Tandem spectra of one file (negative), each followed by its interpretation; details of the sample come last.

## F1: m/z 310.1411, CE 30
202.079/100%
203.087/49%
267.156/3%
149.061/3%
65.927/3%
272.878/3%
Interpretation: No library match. Candidate ion formulas, none certain: C20H18F2N- (71% of fragment height). RT 2.0 min.

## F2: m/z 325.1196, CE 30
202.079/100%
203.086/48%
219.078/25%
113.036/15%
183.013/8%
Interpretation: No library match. Candidate ion formulas, none certain: C18H17N2O4- (90% of fragment height). Top candidate: [M-H]- of C18H18N2O4. Under C18H17N2O4-: assigned ions: 219.078 C11H11N2O3-, 113.036 C4H5N2O2-. The spectrum may be mixed. RT 2.0 min.

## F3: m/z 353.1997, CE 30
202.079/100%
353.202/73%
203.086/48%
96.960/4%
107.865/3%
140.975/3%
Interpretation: Probably not a sample metabolite as such: copper adduct ion, CuC16H36NO3-. Estimated probability 0.57. RT 2.0 min.

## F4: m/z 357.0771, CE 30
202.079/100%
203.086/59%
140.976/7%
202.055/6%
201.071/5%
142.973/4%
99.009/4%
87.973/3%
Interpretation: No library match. Candidate ion formulas, none certain: C22H13O5- (71% of fragment height). Top candidate: [M-H]- of C22H14O5. RT 2.0 min.

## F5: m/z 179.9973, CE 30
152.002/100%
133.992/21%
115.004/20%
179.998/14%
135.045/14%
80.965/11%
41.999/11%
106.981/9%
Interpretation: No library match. No confident formula. Mass differences fit CO to 152.002. By mass alone: 115.004 C4H3O4-. The spectrum may be mixed. RT 2.1 min.

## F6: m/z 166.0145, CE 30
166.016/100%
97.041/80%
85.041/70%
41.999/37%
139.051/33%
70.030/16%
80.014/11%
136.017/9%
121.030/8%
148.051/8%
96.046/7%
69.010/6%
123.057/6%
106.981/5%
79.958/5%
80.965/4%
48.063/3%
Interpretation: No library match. No confident formula. By mass alone: 80.014 C4H2NO-. The spectrum may be mixed. RT 2.1 min.

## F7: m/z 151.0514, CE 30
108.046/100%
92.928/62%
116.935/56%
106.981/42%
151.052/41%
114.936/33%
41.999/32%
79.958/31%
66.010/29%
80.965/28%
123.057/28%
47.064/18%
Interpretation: Ion C7H7N2O2-, likely [M-H]- of C7H8N2O2; structure open. Much of the strong signal is not assigned to this ion. RT 2.1 min.

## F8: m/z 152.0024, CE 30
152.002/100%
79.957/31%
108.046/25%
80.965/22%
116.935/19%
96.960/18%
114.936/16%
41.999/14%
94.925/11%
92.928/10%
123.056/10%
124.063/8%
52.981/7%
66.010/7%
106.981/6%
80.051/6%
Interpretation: Ion C3H6NO4S-, likely [M-H]- of C3H7NO4S; structure open. The spectrum may be mixed. RT 2.2 min.

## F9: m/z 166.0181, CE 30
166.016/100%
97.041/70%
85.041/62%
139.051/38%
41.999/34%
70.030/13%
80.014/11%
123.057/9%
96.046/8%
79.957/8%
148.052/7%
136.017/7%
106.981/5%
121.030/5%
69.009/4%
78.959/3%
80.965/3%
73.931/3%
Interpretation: Tentative composition C4H8NO4S-. The spectrum may be mixed. RT 2.2 min.

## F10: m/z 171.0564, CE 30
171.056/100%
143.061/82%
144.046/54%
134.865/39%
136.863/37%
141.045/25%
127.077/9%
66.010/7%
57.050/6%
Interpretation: Ion C10H7N2O-, likely [M-H]- of C10H8N2O; structure open. Estimated probability 0.79. The spectrum may be mixed. RT 2.2 min.
Annotated peaks: 141.045 = C9H5N2- loss of CH2O | 143.061 = C9H7N2- loss of CO | 144.046 = C9H6NO- loss of HCN | 171.056 = precursor

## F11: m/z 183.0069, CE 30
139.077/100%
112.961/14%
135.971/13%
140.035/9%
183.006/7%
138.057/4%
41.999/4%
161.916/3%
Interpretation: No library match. No confident formula. The spectrum may be mixed. RT 2.2 min.

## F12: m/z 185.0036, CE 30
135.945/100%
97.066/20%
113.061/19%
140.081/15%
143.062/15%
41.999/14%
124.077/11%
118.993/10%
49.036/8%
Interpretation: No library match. No confident formula. The spectrum may be mixed. RT 2.2 min.

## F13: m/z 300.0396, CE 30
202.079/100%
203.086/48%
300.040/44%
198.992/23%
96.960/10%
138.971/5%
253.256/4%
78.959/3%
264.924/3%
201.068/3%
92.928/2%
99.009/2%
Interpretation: Ion formula C8H14NO9S-; adduct and structure open. Much of the strong signal is not assigned to this ion. The spectrum may be mixed. RT 2.3 min.

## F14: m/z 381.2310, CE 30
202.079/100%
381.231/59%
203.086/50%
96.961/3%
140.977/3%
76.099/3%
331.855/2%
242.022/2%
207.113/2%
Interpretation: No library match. Candidate ion formulas, none certain: C20H34N2O3P- (64% of fragment height). RT 2.3 min.

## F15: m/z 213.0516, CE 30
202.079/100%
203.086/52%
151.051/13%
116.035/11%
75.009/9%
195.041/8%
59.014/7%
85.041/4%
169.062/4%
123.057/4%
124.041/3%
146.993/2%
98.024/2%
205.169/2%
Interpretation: Tentative composition C8H9N2O5-. Much of the strong signal is not assigned to this ion. The spectrum may be mixed. RT 2.3 min.

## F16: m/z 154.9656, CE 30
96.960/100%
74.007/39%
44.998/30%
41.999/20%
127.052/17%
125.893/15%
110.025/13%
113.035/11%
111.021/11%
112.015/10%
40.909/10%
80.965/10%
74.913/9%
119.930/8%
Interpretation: Tentative composition C2H3O6S-. The spectrum may be mixed. RT 2.3 min.

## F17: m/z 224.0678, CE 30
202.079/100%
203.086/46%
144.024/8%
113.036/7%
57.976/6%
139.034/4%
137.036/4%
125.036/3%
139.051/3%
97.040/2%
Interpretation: Tentative composition C9H10N3O4-. Another ion of the same compound would help confirm this. Much of the strong signal is not assigned to this ion. RT 2.3 min.

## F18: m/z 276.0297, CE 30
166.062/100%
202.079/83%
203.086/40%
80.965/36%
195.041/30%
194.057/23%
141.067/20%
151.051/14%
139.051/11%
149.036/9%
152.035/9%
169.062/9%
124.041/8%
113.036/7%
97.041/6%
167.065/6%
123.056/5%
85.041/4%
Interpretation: Tentative composition C8H10N3O6S-. Estimated probability 0.75. RT 2.3 min.
Annotated peaks: 80.965 = HO3S- loss of C8H9N3O3 | 85.041 = C3H5N2O- loss of C5H5NO5S | 97.041 = C4H5N2O- loss of C4H5NO5S | 113.036 = C4H5N2O2- loss of C4H5NO4S | 123.056 = C6H7N2O- loss of C2H3NO5S | 124.041 = C6H6NO2- loss of C2H4N2O4S | 139.051 = C6H7N2O2- loss of C2H3NO4S | 141.067 = C6H9N2O2- loss of C2HNO4S | 149.036 = C7H5N2O2- loss of CH5NO4S | 151.051 = C7H7N2O2- loss of CH3NO4S | 152.035 = C7H6NO3- loss of CH4N2O3S | 166.062 = C7H8N3O2- loss of CH2O4S | 169.062 = C7H9N2O3- loss of CHNO3S | 194.057 = C8H8N3O3- loss of H2O3S | 195.041 = C8H7N2O4- loss of H3NO2S

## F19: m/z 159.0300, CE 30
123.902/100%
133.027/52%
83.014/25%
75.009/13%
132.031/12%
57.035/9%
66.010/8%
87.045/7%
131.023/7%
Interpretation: Ion formula C6H7O5-; adduct and structure open. Another ion of the same compound would help confirm this. The spectrum may be mixed. RT 2.3 min.

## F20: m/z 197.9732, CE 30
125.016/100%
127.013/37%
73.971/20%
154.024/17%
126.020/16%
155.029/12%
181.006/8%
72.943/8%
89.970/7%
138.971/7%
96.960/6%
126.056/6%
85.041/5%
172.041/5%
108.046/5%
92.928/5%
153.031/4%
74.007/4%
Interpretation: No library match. No confident formula. The spectrum may be mixed. RT 2.3 min.

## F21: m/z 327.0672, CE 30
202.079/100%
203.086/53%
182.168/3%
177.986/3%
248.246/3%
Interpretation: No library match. Candidate ion formulas, none certain: C18H12FO5- (78% of fragment height). Top candidate: [M-H]- of C18H13FO5. RT 2.3 min.

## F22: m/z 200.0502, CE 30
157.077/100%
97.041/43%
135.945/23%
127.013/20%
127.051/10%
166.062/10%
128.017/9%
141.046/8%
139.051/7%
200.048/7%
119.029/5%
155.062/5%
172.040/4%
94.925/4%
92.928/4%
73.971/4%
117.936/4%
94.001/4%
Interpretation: Tentative composition C7H10N3O2S-. Much of the strong signal is not assigned to this ion. RT 2.3 min.

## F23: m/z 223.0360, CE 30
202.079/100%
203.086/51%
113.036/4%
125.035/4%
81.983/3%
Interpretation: Tentative composition C9H7N2O5-. Another ion of the same compound would help confirm this. Much of the strong signal is not assigned to this ion. RT 2.3 min.

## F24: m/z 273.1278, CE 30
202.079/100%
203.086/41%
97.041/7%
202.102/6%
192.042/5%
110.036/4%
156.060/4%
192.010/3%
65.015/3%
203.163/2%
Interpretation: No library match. Candidate ion formulas, none certain: C20H17O- (50% of fragment height). By mass alone: 97.041 C4H5N2O-. The spectrum may be mixed. RT 2.4 min.

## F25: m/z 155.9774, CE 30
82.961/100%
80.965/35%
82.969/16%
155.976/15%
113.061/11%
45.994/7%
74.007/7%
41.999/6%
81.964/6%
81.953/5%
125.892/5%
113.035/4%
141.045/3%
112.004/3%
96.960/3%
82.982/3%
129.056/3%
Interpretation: Reads as inorganic or metal-containing ion. Estimated probability 0.80. The spectrum may be mixed. RT 2.4 min.

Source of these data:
Mass spectrometer: Thermo Orbitrap Exploris 120
Run type: pooled QC
This injection: material: Tumor cells; chromatography: HILIC; ACQUITY UPLC BEH Amide (150 x 2.1 mm, 1.7 μm)
Data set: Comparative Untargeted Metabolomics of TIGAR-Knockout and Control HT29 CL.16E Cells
